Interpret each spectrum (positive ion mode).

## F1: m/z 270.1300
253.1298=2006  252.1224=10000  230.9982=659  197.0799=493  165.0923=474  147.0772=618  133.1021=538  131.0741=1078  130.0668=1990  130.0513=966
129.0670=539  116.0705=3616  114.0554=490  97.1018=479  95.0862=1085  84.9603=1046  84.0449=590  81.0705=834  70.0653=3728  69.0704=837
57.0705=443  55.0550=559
Best ion formula, uncertain: C11H21NNaO5+. Another ion of the same compound would help confirm this. Eluted at 153 s.

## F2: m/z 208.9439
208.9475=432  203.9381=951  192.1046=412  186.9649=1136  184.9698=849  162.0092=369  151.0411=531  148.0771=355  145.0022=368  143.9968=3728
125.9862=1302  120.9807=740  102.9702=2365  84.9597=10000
Reads as inorganic or metal-containing ion. Eluted at 154 s.

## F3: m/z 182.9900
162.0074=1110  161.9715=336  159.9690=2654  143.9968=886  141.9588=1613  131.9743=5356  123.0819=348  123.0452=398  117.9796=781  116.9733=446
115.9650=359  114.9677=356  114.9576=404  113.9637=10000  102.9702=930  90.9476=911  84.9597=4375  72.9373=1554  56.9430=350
Reads as inorganic or metal-containing ion. Eluted at 154 s.

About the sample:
Organism: Homo sapiens
Mass spectrometer: Q Exactive
Study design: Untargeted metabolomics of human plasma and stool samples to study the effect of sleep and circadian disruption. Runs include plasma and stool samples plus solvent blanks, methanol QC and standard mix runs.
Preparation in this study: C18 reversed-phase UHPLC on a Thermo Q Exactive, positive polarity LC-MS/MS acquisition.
Material: blood plasma
Method: C18 RP-UHPLC, positive mode, Q Exactive
Study: ONR HumanStudy
